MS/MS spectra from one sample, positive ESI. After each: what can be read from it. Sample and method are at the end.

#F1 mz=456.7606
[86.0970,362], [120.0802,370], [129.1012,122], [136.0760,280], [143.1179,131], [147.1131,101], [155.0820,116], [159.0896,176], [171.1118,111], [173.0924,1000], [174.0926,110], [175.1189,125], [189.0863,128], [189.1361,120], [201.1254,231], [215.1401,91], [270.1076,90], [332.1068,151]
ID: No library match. No formula scored well. Fragments with one fitting formula: 173.0924 C7H13N2O3+, 155.0820 C7H11N2O2+, 147.1131 C6H15N2O2+, 143.1179 C7H15N2O+, 136.0760 C8H10NO+, 86.0970 C5H12N+. Often a marker: 136.0760 (tyrosine immonium), 86.0970 (leucine or isoleucine immonium); isomers are possible. Eluted at 3.1 min.

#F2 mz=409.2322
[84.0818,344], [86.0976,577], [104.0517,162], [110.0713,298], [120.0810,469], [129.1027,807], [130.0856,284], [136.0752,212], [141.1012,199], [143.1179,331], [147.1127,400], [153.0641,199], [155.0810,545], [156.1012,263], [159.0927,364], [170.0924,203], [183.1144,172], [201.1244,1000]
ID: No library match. No formula scored well. Fragments with one fitting formula: 170.0924 C7H12N3O2+, 147.1127 C6H15N2O2+, 143.1179 C7H15N2O+, 110.0713 C5H8N3+. Often a marker: 110.0713 (histidine immonium); isomers are possible. Eluted at 3.2 min.

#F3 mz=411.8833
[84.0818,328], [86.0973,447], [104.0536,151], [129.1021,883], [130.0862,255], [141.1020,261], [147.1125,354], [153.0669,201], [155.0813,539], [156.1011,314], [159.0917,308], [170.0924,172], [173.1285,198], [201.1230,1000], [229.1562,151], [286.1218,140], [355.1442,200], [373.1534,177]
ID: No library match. No formula scored well. Fragments with one fitting formula: 173.1285 C8H17N2O2+, 170.0924 C7H12N3O2+, 159.0917 C10H11N2+, 155.0813 C7H11N2O2+, 147.1125 C6H15N2O2+, 141.1020 C7H13N2O+, 130.0862 C6H12NO2+. Often a marker: 159.0917 (tryptophan immonium); isomers are possible. Eluted at 3.1 min.

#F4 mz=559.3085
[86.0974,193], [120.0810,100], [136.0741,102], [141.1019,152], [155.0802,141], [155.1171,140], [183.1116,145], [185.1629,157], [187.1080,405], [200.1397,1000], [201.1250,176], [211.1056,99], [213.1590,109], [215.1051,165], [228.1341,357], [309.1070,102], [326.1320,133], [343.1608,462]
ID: Likely formula C24H42N6O9 ([M+H]+, ion C24H43N6O9+). Confidence 0.90. Eluted at 3.1 min.
Peak formulas, by exact mass: 86.0974 C5H12N+ | 136.0741 C6H8N4+• | 141.1019 C7H13N2O+ | 155.0802 C5H9N5O+• | 155.1171 C8H15N2O+ | 183.1116 C7H13N5O+• | 187.1080 C8H15N2O3+ | 200.1397 C9H18N3O2+ | 201.1250 C12H15N3+• | 213.1590 C11H21N2O2+ | 215.1051 C12H13N3O+• | 228.1341 C10H18N3O3+ | 343.1608 C14H23N4O6+
Structure candidates for C24H42N6O9 [M+H]+, most likely first: CC(C)CC(NC(=O)C(N)CC(N)=O)C(=O)NC(CC(=O)O)C(=O)NC(C(=O)NC(C(=O)O)C(C)C)C(C)C (in silico), p=15% | none of these, p=85%

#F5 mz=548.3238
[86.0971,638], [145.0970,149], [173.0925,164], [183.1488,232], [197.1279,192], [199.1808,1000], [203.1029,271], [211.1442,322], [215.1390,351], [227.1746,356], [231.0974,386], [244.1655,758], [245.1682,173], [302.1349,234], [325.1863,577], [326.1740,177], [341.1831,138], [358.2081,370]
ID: Ion formula probably C27H50NO8S+. The call may need more than this one scan. Much of the strong signal is not assigned to this ion. Eluted at 3.2 min.

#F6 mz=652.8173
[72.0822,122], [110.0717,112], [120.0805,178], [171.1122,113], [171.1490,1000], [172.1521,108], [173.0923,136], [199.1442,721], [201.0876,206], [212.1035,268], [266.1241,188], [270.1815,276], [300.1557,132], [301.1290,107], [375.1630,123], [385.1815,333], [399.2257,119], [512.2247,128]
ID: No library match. No formula scored well. Fragments with one fitting formula: 173.0923 C7H13N2O3+, 171.1490 C9H19N2O+. Eluted at 3.1 min.

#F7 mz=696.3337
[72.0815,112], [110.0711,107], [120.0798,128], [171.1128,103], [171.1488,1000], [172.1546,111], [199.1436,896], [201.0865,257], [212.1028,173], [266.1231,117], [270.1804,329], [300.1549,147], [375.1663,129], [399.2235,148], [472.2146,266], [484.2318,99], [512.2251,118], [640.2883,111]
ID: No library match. No formula scored well. Fragments with one fitting formula: 171.1128 C8H15N2O2+, 110.0711 C5H8N3+. Eluted at 3.1 min.

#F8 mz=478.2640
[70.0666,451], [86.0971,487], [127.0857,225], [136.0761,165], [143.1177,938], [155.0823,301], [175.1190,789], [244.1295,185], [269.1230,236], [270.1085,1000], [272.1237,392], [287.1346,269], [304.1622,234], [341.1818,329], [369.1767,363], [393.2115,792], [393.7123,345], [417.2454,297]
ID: Ion formula probably C21H37N5NaO6+. This ion alone may not settle the call. Confidence 0.73. Eluted at 3.1 min.
Peak formulas, by exact mass: 86.0971 C5H12N+ | 127.0857 C6H11N2O+ | 136.0761 C8H10NO+ | 143.1177 C7H15N2O+ | 175.1190 C6H15N4O2+ | 244.1295 C10H18N3O4+ | 270.1085 C11H16N3O5+ | 272.1237 C11H18N3O5+ | 287.1346 C11H19N4O5+ (C10H18NNaO lost) | 341.1818 C15H25N4O5+ (C6H12NNaO lost) | 369.1767 C16H25N4O6+ (C5H12NNa lost) | 417.2454 C20H34N4NaO4+ (CH3NO2 lost)

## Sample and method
Organism or sample type: Mus musculus
Mass spectrometer: impact
Study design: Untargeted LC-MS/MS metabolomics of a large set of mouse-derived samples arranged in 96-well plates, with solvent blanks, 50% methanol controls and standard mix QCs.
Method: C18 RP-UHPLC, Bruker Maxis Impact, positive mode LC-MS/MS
Keywords: GNPS, Metabolomics, mus musculus
Accession: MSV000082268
